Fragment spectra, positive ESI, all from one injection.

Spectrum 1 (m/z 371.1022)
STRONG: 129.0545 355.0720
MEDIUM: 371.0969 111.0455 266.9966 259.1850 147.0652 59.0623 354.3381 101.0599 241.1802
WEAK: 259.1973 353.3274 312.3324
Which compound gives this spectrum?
Reads as siloxane background ion. Retention 4.0 min.

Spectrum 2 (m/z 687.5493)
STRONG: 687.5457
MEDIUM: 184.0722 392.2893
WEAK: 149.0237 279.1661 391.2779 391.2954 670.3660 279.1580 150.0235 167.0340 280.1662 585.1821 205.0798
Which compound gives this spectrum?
Likely formula C38H75N2O6P ([M+H]+, ion C38H76N2O6P+). Retention 5.3 min.
Annotated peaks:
687.5457 = C38H76N2O6P+ (precursor)
391.2954 = C21H44O4P+
280.1662 = C12H27NO4P+
184.0722 = C5H15NO4P+
149.0237 = C8H5O3+

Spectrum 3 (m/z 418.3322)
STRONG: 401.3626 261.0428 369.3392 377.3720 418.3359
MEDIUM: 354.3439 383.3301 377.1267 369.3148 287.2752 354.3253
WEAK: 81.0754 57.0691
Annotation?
Tentative composition C26H44NO3+. Another ion of the same compound would help confirm this. Retention 5.0 min.

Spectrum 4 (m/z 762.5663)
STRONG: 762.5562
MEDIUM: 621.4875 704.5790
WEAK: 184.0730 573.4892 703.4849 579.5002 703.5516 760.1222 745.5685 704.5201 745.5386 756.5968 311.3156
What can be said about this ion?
A weak lead: PS O-35:1, C41H80NO9P, [M+H]+. Retention 5.7 min.
Annotated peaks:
762.5562 = C41H81NO9P+ (precursor)
745.5386 = C41H78O9P+ loss of NH3
704.5201 = C38H75NO8P+ loss of C3H6O
621.4875 = C34H70O7P+ loss of C7H11NO2
184.0730 = C5H15NO4P+

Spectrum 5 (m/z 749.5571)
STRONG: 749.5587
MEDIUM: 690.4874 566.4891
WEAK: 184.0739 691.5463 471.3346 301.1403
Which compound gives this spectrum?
The ion is C41H79N2NaO6P+. Retention 5.5 min.

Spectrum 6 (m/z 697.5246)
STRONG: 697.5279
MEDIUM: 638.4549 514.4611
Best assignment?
Tentative composition C37H75N2NaO6P+. This scan alone may not settle the call. Retention 5.1 min.

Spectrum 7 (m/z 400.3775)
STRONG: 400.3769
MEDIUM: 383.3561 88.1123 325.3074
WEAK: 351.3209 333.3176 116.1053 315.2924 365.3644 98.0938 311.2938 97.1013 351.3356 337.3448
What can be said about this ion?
Small ions: 97.1013 C7H13+, 88.1123 C5H14N+. Retention 4.3 min.

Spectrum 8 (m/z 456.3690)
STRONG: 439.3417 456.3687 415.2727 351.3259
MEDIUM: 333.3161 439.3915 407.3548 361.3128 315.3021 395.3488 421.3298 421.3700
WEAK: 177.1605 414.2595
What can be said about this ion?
Tentative composition C26H50NO5+. The call may need more than this one scan. Retention 4.0 min.
Annotated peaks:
456.3687 = C26H50NO5+ (precursor)
439.3417 = C26H47O5+ loss of NH3
421.3298 = C26H45O4+ loss of H2O + NH3
351.3259 = C23H43O2+ loss of C3H7NO3
333.3161 = C23H41O+ loss of C3H9NO4

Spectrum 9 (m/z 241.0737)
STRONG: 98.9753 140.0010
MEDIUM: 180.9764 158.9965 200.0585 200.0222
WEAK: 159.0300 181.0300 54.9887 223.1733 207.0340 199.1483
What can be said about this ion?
Reads as metal adduct ion. Retention 3.9 min.

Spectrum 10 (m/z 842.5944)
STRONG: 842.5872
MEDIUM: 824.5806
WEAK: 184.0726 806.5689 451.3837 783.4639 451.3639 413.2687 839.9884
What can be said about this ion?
Mass differences fit H2O to 824.5806, 2 H2O to 806.5689. Retention 4.5 min.

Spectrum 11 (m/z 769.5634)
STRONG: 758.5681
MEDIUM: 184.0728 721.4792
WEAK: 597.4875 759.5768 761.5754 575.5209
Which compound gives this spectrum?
Tentative composition C41H83KN2O6P+. Another ion of the same compound would help confirm this. Some main peaks are unassigned, so the spectrum may be mixed. Retention 6.2 min.

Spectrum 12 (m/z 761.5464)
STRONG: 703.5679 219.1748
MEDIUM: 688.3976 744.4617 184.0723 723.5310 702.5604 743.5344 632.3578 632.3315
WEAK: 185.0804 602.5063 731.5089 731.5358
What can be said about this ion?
Tentative composition C40H78N2O9P+. Retention 5.3 min.

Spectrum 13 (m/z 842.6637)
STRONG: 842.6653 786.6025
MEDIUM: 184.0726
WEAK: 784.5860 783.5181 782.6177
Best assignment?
Likely formula C48H92NO8P ([M+H]+, ion C48H93NO8P+). Class: Glycerophospholipids. Retention 7.2 min.
Annotated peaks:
842.6653 = C48H93NO8P+ (precursor)
786.6025 = C44H85NO8P+ loss of C4H8
184.0726 = C5H15NO4P+

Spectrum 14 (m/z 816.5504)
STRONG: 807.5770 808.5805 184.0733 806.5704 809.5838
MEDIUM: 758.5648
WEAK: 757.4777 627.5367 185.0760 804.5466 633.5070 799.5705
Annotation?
Tentative composition C45H80NNaO8P+. Another ion of the same compound would help confirm this. Retention 6.1 min.

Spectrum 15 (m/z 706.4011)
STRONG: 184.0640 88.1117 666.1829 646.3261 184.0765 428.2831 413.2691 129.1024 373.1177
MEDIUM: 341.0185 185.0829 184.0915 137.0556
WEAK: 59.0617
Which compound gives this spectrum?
Small ions: 129.1024 C6H13N2O+, 88.1117 C5H14N+. Retention 4.3 min.

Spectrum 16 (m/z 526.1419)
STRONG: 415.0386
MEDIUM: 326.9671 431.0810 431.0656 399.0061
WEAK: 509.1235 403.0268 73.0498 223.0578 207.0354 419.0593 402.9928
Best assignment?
Reads as siloxane background ion. Retention 3.5 min.

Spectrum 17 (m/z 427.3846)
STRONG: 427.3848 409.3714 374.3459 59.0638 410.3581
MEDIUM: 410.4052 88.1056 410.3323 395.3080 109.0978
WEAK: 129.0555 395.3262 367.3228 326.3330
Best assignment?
Mass differences fit NH3 to 410.3581, H2O to 409.3714. Retention 4.1 min.

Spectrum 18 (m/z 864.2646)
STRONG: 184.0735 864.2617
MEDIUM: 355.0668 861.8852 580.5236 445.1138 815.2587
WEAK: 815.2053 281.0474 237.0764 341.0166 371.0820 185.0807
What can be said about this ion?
Reads as siloxane background ion. This scan alone may not settle the call. Retention 7.2 min.

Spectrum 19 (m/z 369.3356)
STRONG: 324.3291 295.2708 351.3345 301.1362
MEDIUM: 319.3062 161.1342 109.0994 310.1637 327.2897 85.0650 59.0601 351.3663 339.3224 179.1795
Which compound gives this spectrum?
Small ions: 85.0650 C5H9O+, 59.0601 C2H7N2+. Retention 4.1 min.

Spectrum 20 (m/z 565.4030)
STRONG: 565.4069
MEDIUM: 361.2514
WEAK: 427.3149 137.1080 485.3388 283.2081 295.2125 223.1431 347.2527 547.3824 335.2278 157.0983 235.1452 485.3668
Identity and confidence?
Small ions: 137.1080 C8H13N2+. Retention 4.3 min.

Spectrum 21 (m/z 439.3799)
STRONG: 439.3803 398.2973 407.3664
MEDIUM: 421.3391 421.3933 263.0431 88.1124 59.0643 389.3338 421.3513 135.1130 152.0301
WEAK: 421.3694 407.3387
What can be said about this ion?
Mass differences fit H2O to 421.3694. Small ions: 88.1124 C5H14N+. Retention 4.1 min.

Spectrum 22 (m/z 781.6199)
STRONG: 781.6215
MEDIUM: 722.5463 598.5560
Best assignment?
Likely formula C43H87N2O6P ([M+Na]+, ion C43H87N2NaO6P+). Class: Sphingolipids. Retention 7.1 min.
Annotated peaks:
781.6215 = C43H87N2NaO6P+ (precursor)
722.5463 = C40H78NNaO6P+ loss of C3H9N
598.5560 = C40H72NO2+ loss of C3H15NNaO4P

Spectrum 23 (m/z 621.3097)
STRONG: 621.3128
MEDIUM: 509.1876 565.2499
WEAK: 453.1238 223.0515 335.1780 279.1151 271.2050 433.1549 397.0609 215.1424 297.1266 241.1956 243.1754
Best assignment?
Likely formula C33H50O7P2 ([M+H]+, ion C33H51O7P2+). Class: Benzene and substituted derivatives. Retention 4.8 min.
Annotated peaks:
621.3128 = C33H51O7P2+ (precursor)
565.2499 = C29H43O7P2+ loss of C4H8
453.1238 = C21H27O7P2+ loss of C12H24
433.1549 = C19H31O7P2+ loss of C14H20
397.0609 = C17H19O7P2+
271.2050 = C19H27O+
223.0515 = C11H12O3P+
215.1424 = C15H19O+
Ranked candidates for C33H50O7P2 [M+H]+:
CC(C)(C)c1ccc(OP2OCC3(CO2)COP(=O)(Oc2ccc(C(C)(C)C)cc2C(C)(C)C)OC3)c(C(C)(C)C)c1 0.30
CC(C)(C)c1ccc(OP2(=O)OCC3(CO2)COP(=O)(c2ccc(C(C)(C)C)cc2C(C)(C)C)OC3)c(C(C)(C)C)c1 (in silico) 0.04
something else 0.66

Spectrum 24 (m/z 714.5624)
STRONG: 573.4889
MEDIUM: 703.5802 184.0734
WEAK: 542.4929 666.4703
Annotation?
Tentative composition C38H79N2NaO6P+. The selected precursor is its M+1 isotope peak. Retention 5.9 min.

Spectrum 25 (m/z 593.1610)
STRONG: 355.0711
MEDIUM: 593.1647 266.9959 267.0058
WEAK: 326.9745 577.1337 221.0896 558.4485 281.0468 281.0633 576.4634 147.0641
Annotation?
Reads as siloxane background ion. Retention 3.9 min.

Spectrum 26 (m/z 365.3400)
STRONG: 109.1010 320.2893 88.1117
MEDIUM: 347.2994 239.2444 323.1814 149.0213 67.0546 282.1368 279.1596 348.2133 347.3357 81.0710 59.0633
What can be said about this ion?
Small ions: 109.1010 C8H13+, 88.1117 C5H14N+, 67.0546 C5H7+. Retention 3.6 min.

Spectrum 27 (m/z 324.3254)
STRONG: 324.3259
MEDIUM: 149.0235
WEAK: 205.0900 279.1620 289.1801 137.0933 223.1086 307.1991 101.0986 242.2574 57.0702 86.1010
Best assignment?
Tentative composition C21H42NO+. Possibly formed in the source. Retention 3.8 min.

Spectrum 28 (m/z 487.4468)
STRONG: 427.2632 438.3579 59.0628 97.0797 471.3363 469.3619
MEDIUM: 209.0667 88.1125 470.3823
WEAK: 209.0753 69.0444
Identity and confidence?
Small ions: 88.1125 C5H14N+, 69.0444 C3H5N2+. Retention 4.6 min.

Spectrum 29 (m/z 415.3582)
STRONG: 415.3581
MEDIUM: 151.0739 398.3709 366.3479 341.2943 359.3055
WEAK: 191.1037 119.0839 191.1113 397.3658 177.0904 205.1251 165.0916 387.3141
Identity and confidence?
Small ions: 165.0916 C10H13O2+. Retention 5.0 min.

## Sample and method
Method: positive mode QTOF
Run type: pooled QC
Study: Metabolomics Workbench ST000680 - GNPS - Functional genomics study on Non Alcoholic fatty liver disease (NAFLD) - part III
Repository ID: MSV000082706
